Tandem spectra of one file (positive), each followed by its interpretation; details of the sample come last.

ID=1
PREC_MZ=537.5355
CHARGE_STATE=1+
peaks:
	(281.295, 0.33)
	(282.246, 0.07)
	(282.279, 1.00) "C18H36NO+"
	(299.304, 0.32)
	(399.751, 0.04)
	(537.536, 0.19) "C34H69N2O2+ (precursor)"
$$$$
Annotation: Likely N-[2-(hexadecanoylamino)ethyl]hexadecanamide, CCCCCCCCCCCCCCCC(=O)NCCNC(=O)CCCCCCCCCCCCCCC or a close isomer (C34H68N2O2, [M+H]+). Likely class: Fatty Acyls. (p = 0.73). RT = 219 s Collision energy 57.
Candidates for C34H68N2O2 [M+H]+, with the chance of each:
- N-[2-(hexadecanoylamino)ethyl]hexadecanamide, CCCCCCCCCCCCCCCC(=O)NCCNC(=O)CCCCCCCCCCCCCCC (0.73)
- 2-hexyl-N-[2-(2-hexyldecanoylamino)ethyl]decanamide, CCCCCCCCC(CCCCCC)C(=O)NCCNC(=O)C(CCCCCC)CCCCCCCC (0.04)
- something else (0.23)

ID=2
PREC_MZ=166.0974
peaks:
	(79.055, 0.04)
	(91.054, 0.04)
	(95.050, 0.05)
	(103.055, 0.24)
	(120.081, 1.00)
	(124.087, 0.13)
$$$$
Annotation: C8H12N3O+; most likely C8H11N3O as [M+H]+. No structure assigned. The spectrum may be mixed. RT = 223 s Collision energy 57.

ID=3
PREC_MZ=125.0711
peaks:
	(84.045, 0.54) "C4H6NO+ (C2H3N lost)"
	(108.573, 0.26)
	(125.071, 1.00) "C6H9N2O+ (precursor)"
$$$$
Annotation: The ion is C6H9N2O+. A better scan would help confirm this. (p = 0.96). RT = 228 s Collision energy 57.

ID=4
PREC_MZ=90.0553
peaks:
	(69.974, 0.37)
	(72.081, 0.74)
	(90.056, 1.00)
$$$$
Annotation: The ion is C3H8NO2+. A better scan would help confirm this. RT = 226 s Collision energy 57.

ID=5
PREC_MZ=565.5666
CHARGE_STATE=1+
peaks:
	(95.087, 0.05)
	(227.848, 0.06)
	(281.296, 0.32) "C18H37N2+"
	(282.280, 0.91) "C18H36NO+"
	(299.305, 0.39)
	(309.327, 0.36) "C20H41N2+"
	(310.311, 1.00) "C20H40NO+"
	(327.337, 0.38)
	(376.314, 0.05)
	(565.566, 0.48) "C36H73N2O2+ (precursor)"
$$$$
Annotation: Likely N-[2-(hexadecanoylamino)ethyl]octadecanamide, CCCCCCCCCCCCCCCCCC(=O)NCCNC(=O)CCCCCCCCCCCCCCC or a close isomer (C36H72N2O2, [M+H]+). Likely class: Fatty Acyls. (p = 0.73). RT = 220 s Collision energy 57.
Candidates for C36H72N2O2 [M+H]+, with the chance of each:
- N-[2-(hexadecanoylamino)ethyl]octadecanamide, CCCCCCCCCCCCCCCCCC(=O)NCCNC(=O)CCCCCCCCCCCCCCC (0.73)
- something else (0.27)

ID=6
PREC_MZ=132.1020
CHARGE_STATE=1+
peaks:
	(69.070, 0.06) "C5H9+ (CH5NO2 lost)"
	(86.097, 1.00) "C5H12N+ (CH2O2 lost)"
$$$$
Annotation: Tentatively Isoleucine, CCC(C)C(N)C(=O)O or a related isomer (C6H13NO2, [M+H]+). (p = 0.53). RT = 225 s Collision energy 57.
Candidates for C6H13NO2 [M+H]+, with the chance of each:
- Isoleucine, CCC(C)C(N)C(=O)O (0.53)
- Leucine, CC(C)CC(N)C(=O)O (0.09)
- Norleucine, CCCCC(N)C(=O)O (0.03)
- something else (0.35)

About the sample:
Instrument: Thermo Q Exactive HF hybrid Orbitrap
Sample metadata: dose: 20 µM; medium: Brain Heart Infusion; treatment: Clotrimazole; run type: medium control; material: bacterial growth medium
Title: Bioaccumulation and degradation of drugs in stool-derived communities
